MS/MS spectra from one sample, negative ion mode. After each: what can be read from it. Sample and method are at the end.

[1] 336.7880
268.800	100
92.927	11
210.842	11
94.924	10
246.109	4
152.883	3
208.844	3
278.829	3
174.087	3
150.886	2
Likely inorganic or metal-containing ion. CE 10.

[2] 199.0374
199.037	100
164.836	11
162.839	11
Likely inorganic or metal-containing ion. CE 10.

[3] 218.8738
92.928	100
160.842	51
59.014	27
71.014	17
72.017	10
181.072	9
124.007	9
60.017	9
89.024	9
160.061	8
Formula: undetermined. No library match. CE 25.

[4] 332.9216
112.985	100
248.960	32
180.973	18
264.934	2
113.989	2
Reads as salt cluster ion (C5HO6F6NaK-). CE 10.

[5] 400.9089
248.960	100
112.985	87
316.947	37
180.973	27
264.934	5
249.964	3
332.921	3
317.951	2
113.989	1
Likely inorganic or metal-containing ion. CE 10.

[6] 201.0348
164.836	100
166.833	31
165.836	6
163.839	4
Likely inorganic or metal-containing ion. CE 25.

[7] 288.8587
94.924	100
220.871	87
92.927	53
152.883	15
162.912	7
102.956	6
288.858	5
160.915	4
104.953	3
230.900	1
Likely inorganic or metal-containing ion. CE 10.

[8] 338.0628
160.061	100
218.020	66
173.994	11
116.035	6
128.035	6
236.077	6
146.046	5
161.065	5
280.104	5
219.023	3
Low-mass fragments fit 160.061 C6H10NO4-, 128.035 C5H6NO3-, 116.035 C4H6NO3-. Formula: undetermined. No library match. CE 25.

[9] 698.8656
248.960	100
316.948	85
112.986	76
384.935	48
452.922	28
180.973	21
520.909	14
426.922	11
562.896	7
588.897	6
Likely inorganic or metal-containing ion. CE 10.

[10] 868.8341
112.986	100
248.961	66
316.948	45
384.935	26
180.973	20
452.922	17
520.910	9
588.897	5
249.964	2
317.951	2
Reads as salt cluster ion (C12H17O25Na10K2-). CE 25.

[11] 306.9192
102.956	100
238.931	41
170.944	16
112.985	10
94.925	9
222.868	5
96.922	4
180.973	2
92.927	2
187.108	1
Likely inorganic or metal-containing ion. CE 10.

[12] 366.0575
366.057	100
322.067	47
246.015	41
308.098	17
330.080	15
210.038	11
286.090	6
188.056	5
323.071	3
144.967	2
Ion formula probably C17H17ClNO4S-. CE 10.
Peak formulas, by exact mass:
- 210.038 C13H8NS- loss of C4H9ClO4
- 246.015 C13H9ClNS- loss of C4H8O4
- 286.090 C16H16NO2S- loss of CHClO2
- 322.067 C16H17ClNO2S- loss of CO2
- 330.080 C17H16NO4S- loss of HCl
- 366.057 C17H17ClNO4S- precursor

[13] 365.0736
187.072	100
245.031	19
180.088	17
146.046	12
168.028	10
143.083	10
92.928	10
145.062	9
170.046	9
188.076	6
Low-mass fragments fit 145.062 C5H9N2O3-, 143.083 C6H11N2O2-. Formula: undetermined. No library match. CE 30.

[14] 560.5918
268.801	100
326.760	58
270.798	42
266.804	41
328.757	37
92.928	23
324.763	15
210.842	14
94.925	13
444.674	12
Likely inorganic or metal-containing ion. CE 20.

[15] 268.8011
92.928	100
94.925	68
Likely inorganic or metal-containing ion. CE 50.

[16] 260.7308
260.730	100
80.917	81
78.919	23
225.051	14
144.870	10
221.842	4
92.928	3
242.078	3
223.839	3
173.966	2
Likely inorganic or metal-containing ion. CE 20.

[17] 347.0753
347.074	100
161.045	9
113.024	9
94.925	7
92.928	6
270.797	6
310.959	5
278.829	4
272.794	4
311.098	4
Likely inorganic or metal-containing ion. CE 10.

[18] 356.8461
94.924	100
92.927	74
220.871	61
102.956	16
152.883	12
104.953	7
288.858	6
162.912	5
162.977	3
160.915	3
Likely inorganic or metal-containing ion. CE 20.

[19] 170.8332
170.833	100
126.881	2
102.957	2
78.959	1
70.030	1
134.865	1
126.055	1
Likely inorganic or metal-containing ion. CE 20.

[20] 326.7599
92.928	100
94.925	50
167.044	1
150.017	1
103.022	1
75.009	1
Likely inorganic or metal-containing ion. CE 50.

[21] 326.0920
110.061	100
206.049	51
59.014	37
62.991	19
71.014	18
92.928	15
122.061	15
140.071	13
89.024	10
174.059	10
Likely formula C11H21NO8S ([M-H]-, ion C11H20NO8S-). CE 30.
Peak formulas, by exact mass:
- 59.014 C2H3O2-
- 62.991 CH3OS-
- 71.014 C3H3O2-
- 89.024 C3H5O3-
- 110.061 C6H8NO-
- 122.061 C7H8NO-
- 140.071 C7H10NO2- loss of C4H10O6S
- 174.059 C7H12NO2S- loss of C4H8O6
- 206.049 C7H12NO4S- loss of C4H8O4

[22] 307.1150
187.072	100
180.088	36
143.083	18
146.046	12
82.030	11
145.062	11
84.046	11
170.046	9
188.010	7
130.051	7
Likely formula C11H20N2O8 ([M-H]-, ion C11H19N2O8-). CE 25.
Peak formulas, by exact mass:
- 82.030 C4H4NO-
- 84.046 C4H6NO-
- 130.051 C5H8NO3- loss of C6H11NO5
- 143.083 C6H11N2O2- loss of C5H8O6
- 145.062 C5H9N2O3- loss of C6H10O5
- 146.046 C5H8NO4- loss of C6H11NO4
- 170.046 C7H8NO4- loss of C4H11NO4
- 180.088 C6H14NO5- loss of C5H5NO3
- 187.072 C7H11N2O4- loss of C4H8O4
Chance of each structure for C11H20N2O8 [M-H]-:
- 11% NC(CCC(=O)NC(C=O)C(O)C(O)C(O)CO)C(=O)O
- 9% NC(=O)CCC(NC1OC(CO)C(O)C(O)C1O)C(=O)O
- 3% NC(=O)CCC(NC(C=O)C(O)C(O)C(O)CO)C(=O)O (in silico)
- 77% not listed

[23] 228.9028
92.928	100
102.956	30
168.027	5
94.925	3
Likely inorganic or metal-containing ion. CE 20.

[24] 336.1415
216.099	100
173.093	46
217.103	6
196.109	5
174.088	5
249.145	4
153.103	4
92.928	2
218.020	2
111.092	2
Formula candidates: C12H22N3O8- (score 0.78, explains 85%). If C12H22N3O8-: peaks explained: 249.145 C10H21N2O5-, 216.099 C8H14N3O4-, 196.109 C9H14N3O2-, 174.088 C6H12N3O3-, 173.093 C7H13N2O3-, 153.103 C8H13N2O-. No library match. CE 20.

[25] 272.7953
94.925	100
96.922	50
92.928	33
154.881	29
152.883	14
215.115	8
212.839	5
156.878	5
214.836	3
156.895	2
Likely inorganic or metal-containing ion. CE 20.

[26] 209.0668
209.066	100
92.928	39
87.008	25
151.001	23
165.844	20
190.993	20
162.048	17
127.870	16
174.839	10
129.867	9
Ion formula C7H13O7-; adduct and structure open. CE 10.

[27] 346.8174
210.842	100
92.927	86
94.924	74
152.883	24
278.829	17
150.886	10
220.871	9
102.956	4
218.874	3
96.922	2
Likely inorganic or metal-containing ion. CE 20.

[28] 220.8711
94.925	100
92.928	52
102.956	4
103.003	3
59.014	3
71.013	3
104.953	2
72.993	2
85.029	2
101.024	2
Likely inorganic or metal-containing ion. CE 25.

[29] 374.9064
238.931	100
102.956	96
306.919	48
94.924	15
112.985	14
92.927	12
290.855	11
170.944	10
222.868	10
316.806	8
Likely inorganic or metal-containing ion. CE 10.

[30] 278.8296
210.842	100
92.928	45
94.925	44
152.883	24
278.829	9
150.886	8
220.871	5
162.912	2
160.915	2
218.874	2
Likely inorganic or metal-containing ion. CE 10.

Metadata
Source given for the study: Homo sapiens
Dataset: Recurrent unidentified spectra of human plasma (consensus spectra)
